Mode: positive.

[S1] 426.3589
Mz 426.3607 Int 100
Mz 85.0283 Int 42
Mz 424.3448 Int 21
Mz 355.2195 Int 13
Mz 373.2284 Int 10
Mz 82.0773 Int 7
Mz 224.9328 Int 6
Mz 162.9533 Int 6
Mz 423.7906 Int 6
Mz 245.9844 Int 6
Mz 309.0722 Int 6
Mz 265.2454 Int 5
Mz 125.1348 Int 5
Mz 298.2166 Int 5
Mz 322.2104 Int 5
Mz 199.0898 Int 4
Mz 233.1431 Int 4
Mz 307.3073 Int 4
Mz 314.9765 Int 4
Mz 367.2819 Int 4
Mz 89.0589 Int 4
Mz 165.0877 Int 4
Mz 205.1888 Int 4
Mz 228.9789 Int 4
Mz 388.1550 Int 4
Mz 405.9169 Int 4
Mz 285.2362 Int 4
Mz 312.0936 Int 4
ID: Best ion formula, uncertain: C25H48NO4+. RT = 388 s

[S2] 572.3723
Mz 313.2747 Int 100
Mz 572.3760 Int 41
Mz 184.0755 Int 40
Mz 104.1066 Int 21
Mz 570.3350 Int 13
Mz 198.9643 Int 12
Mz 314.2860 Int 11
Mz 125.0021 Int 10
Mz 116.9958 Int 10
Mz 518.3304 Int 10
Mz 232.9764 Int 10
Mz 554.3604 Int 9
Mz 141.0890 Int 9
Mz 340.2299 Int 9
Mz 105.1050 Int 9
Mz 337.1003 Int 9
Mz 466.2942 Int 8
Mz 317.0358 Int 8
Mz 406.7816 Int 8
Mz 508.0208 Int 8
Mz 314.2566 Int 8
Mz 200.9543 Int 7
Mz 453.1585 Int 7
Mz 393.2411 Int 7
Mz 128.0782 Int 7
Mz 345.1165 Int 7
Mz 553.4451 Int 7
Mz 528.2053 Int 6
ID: C30H55NO7P+; most likely C30H54NO7P as [M+H]+. No structure assigned. Confidence 0.79. RT = 384 s.
Peak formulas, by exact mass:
  104.1066 C5H14NO+
  184.0755 C12H10NO+
  313.2747 C19H37O3+
  314.2860 C22H36N+
  393.2411 C19H38O6P+
  466.2942 C22H45NO7P+
  554.3604 C30H53NO6P+
  572.3760 C30H55NO7P+ (precursor)

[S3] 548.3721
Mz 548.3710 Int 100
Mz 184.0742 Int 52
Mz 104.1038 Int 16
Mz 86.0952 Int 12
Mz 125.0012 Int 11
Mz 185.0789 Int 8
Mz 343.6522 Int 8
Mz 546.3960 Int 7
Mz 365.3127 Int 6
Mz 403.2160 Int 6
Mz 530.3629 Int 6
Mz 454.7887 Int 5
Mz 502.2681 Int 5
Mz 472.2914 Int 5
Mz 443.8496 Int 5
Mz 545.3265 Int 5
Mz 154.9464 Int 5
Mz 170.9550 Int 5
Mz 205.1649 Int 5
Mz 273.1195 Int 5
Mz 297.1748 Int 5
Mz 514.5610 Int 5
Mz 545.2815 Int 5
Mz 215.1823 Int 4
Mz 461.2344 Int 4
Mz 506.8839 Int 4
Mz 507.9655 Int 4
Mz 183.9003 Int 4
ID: C28H55NO7P+; most likely C28H54NO7P as [M+H]+. No structure assigned. RT = 393 s

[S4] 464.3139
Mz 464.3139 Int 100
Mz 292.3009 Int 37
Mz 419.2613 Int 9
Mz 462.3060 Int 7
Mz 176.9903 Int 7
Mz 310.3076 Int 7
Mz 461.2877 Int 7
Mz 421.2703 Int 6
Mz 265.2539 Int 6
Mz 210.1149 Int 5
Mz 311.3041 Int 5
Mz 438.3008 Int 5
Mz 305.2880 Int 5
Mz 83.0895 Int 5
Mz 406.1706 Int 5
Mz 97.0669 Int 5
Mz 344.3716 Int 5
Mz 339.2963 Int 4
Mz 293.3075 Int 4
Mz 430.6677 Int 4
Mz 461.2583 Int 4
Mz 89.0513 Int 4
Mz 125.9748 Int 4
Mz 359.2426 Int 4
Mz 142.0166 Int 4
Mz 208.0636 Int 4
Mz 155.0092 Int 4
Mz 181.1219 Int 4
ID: The ion is C23H47NO6P+. This scan alone may not settle the call. RT = 384 s

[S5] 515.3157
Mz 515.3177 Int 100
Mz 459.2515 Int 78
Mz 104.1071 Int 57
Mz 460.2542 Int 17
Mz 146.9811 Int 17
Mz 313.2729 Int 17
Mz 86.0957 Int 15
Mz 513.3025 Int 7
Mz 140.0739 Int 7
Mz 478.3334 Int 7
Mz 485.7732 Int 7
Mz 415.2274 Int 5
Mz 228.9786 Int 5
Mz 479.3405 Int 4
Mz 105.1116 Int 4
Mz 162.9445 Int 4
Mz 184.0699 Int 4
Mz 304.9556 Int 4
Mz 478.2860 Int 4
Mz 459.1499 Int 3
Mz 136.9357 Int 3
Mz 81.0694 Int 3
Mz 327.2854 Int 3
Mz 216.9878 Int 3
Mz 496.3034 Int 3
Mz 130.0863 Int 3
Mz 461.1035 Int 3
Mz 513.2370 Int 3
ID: Mass differences fit C4H8 to 459.2515. Fragments with one fitting formula: 104.1071 C5H14NO+, 86.0957 C5H12N+. Possible markers: 104.1071 (choline), 86.0957 (leucine or isoleucine immonium). RT = 366 s

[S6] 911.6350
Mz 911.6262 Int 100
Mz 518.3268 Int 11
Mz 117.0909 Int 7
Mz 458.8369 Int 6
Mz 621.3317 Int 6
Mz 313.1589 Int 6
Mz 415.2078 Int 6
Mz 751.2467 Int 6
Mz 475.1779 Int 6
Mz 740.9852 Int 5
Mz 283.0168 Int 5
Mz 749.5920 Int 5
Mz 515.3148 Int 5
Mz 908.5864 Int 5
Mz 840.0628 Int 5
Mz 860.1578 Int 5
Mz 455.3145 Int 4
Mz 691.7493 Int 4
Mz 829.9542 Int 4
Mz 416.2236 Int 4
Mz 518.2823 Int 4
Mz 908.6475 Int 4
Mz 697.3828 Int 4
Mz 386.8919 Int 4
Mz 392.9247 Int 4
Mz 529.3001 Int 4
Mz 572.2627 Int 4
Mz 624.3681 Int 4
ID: Best ion formula, uncertain: C45H92NaO16+. This ion alone may not settle the call. RT = 371 s

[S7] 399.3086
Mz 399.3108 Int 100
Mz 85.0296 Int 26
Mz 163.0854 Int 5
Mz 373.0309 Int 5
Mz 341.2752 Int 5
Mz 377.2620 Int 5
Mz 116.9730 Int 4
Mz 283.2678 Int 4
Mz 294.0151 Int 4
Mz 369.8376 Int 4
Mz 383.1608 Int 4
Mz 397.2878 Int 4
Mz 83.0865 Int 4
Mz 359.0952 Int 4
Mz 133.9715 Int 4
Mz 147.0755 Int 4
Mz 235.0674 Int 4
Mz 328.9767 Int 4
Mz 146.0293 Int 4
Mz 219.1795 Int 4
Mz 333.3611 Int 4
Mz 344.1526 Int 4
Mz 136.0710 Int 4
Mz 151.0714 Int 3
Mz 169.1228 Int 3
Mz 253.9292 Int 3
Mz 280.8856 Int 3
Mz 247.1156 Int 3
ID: Best ion formula, uncertain: C21H44NaO5+. This ion alone may not settle the call. RT = 392 s

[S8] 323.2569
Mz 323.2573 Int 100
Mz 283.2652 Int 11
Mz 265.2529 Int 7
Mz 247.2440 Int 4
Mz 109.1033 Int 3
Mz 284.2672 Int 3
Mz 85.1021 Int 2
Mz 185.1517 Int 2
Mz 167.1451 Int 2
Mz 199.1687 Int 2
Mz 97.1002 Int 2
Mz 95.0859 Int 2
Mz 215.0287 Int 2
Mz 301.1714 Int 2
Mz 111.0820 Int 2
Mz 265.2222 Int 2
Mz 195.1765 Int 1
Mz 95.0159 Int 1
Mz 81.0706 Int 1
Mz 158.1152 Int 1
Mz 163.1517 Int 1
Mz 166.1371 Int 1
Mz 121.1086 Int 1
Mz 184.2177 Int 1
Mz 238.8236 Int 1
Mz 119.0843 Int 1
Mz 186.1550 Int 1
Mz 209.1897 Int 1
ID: The ion is C20H35O3+. This scan alone may not settle the call. RT = 380 s

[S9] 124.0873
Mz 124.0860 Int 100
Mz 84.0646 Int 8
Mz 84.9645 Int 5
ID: The ion is C6H10N3+. This scan alone may not settle the call. RT = 373 s

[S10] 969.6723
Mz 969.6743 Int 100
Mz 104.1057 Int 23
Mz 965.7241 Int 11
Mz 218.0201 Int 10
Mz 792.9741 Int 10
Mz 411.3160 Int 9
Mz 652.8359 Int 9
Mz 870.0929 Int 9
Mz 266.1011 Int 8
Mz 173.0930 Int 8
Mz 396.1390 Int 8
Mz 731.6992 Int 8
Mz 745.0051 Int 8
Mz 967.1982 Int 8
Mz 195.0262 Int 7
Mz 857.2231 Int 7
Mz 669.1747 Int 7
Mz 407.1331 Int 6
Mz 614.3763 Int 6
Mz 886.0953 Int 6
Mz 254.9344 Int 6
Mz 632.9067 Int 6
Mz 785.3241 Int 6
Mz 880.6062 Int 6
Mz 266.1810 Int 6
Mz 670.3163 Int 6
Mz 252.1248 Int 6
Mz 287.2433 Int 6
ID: The ion is C48H98NaO17+. This ion alone may not settle the call. RT = 385 s

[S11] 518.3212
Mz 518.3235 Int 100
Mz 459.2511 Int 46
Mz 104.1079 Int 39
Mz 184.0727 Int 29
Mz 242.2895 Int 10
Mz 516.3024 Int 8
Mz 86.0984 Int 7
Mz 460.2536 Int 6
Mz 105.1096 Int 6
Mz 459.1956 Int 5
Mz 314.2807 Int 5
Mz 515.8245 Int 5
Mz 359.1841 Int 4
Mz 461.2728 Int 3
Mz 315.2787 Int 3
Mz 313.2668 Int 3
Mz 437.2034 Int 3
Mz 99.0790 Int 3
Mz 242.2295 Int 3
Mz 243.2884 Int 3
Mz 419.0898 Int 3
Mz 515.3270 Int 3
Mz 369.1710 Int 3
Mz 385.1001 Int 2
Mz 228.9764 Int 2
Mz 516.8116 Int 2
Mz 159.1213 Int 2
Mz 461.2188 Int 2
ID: Likely the lipid LPC 16:0 (C24H50NO7P, [M+Na]+). Confidence 0.83. RT = 364 s.
Peak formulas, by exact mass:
  104.1079 C5H14NO+
  459.2511 C21H41NaO7P+
  518.3235 C24H50NNaO7P+ (precursor)

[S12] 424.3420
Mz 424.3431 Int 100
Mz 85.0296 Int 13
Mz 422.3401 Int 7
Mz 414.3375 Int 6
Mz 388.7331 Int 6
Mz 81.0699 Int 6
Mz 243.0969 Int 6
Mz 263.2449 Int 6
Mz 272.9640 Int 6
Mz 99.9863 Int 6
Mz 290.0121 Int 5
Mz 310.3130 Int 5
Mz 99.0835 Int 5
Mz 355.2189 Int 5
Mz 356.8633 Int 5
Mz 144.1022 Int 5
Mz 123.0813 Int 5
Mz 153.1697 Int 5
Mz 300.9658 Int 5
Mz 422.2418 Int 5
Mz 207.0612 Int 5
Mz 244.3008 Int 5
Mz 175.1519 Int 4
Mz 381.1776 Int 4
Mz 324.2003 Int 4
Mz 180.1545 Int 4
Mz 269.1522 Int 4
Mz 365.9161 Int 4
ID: Best ion formula, uncertain: C25H46NO4+. RT = 361 s

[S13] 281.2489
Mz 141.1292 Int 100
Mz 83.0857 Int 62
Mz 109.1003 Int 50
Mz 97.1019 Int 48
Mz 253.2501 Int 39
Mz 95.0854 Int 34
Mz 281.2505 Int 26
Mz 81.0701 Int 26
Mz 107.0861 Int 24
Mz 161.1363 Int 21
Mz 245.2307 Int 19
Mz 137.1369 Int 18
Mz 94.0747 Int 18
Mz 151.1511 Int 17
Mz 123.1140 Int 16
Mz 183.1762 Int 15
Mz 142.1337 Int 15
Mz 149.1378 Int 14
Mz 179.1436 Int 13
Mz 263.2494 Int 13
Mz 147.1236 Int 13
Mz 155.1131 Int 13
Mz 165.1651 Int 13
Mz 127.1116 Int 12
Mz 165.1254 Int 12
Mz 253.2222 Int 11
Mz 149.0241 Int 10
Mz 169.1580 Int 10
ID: Best ion formula, uncertain: C18H33O2+. RT = 389 s

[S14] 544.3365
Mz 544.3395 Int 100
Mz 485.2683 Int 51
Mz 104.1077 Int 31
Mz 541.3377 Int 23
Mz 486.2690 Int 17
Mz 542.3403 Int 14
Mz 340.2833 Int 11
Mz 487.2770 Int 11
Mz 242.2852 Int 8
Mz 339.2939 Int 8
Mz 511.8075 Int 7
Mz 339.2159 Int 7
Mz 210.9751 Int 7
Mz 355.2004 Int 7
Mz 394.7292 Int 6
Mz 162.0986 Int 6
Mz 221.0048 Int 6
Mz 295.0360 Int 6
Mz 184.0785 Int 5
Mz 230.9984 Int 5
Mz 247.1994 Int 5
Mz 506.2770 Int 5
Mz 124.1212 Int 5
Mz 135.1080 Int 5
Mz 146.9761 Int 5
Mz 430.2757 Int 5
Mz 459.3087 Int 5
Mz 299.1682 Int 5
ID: Best ion formula, uncertain: C26H52NNaO7P+. RT = 378 s

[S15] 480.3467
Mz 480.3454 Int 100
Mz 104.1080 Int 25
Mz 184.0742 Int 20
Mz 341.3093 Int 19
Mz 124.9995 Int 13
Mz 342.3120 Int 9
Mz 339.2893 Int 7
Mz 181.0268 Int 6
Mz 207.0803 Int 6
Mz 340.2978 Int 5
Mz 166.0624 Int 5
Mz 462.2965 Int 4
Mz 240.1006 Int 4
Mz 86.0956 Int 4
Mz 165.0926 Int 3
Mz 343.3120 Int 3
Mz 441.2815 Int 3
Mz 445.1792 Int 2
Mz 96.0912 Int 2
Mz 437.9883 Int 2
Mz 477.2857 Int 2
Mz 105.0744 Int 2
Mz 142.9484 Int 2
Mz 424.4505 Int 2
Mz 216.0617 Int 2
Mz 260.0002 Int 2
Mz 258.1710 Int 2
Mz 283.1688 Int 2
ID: C24H51NO6P+; most likely C24H50NO6P as [M+H]+. No structure assigned. Class: Glycerophospholipids. Confidence 0.79. RT = 387 s.
Peak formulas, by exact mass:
  86.0956 C5H12N+
  104.1080 C5H14NO+
  124.9995 C2H6O4P+
  166.0624 C5H13NO3P+
  181.0268 C5H10O5P+
  184.0742 C5H15NO4P+
  283.1688 C12H28O5P+
  339.2893 C21H39O3+
  480.3454 C24H51NO6P+ (precursor)

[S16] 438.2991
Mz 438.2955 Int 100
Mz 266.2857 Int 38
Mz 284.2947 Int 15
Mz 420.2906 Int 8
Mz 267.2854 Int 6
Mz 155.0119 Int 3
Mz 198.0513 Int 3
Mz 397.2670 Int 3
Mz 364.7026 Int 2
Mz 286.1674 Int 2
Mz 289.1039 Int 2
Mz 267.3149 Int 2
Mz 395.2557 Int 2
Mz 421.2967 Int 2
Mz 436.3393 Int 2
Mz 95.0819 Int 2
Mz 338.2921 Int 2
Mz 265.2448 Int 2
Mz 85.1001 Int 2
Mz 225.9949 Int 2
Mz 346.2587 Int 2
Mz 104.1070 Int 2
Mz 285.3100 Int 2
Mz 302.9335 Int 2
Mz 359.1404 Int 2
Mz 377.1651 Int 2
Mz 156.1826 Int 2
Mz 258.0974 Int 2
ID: Tentatively the lipid LPE O-16:1 (C21H44NO6P, [M+H]+). Confidence 0.64. RT = 370 s.
Peak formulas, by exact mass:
  104.1070 C5H14NO+
  266.2857 C18H36N+
  284.2947 C18H38NO+
  395.2557 C19H40O6P+
  438.2955 C21H45NO6P+ (precursor)

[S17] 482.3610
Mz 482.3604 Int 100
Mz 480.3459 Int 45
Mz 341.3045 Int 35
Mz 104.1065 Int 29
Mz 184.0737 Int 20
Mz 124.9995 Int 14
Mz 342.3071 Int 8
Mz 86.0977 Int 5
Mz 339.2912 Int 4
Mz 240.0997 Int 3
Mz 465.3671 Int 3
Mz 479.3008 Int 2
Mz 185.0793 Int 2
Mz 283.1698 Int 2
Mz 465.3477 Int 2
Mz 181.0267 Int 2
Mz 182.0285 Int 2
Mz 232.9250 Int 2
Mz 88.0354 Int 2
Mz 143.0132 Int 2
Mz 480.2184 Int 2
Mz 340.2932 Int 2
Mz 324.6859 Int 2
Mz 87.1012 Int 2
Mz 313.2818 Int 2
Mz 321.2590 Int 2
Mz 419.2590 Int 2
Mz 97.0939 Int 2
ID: The ion is C24H53NO6P+. Confidence 1.00. RT = 391 s.
Peak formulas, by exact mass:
  104.1065 C5H14NO+
  124.9995 C2H6O4P+
  181.0267 C5H10O5P+
  184.0737 C5H15NO4P+
  240.0997 C8H19NO5P+
  339.2912 C21H39O3+
  341.3045 C21H41O3+
  482.3604 C24H53NO6P+ (precursor)

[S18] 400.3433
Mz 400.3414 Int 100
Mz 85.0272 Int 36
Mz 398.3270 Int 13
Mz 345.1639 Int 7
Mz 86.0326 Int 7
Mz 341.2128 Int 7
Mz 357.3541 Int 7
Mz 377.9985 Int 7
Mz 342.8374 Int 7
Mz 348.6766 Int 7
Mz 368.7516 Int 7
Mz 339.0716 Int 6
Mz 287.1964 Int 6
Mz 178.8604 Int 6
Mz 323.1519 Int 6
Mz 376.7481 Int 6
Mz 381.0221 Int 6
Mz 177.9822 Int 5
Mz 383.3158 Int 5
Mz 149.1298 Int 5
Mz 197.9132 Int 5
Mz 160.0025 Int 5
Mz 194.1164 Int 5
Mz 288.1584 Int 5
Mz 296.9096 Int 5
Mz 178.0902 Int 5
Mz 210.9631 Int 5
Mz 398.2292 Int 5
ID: Best ion formula, uncertain: C23H46NO4+. RT = 372 s

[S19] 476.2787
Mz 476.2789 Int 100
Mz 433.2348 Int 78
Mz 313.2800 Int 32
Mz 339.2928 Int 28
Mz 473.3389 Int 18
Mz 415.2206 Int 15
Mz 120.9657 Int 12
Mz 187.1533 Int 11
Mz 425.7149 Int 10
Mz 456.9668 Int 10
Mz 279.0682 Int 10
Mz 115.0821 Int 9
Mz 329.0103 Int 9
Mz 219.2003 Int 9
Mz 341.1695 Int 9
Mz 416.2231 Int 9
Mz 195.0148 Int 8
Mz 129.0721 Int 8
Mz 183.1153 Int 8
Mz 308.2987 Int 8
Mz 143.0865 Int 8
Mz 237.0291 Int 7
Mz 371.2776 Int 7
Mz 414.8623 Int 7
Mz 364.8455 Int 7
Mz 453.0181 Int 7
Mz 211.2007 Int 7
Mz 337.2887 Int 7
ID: Best ion formula, uncertain: C28H39NNaO4+. This ion alone may not settle the call. RT = 362 s

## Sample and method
Organism or sample type: Homo sapiens
Acquired on: impact
Preparation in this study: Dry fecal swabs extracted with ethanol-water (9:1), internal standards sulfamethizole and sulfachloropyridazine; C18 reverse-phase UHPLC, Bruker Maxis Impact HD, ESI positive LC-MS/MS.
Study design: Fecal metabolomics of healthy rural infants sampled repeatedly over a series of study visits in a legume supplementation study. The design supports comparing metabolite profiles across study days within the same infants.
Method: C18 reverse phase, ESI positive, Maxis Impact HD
Extract: ethanol-water (9:1)
Clinical group: healthy
Time: day 6
Material: feces
Project: Malawi Legume Study
Repository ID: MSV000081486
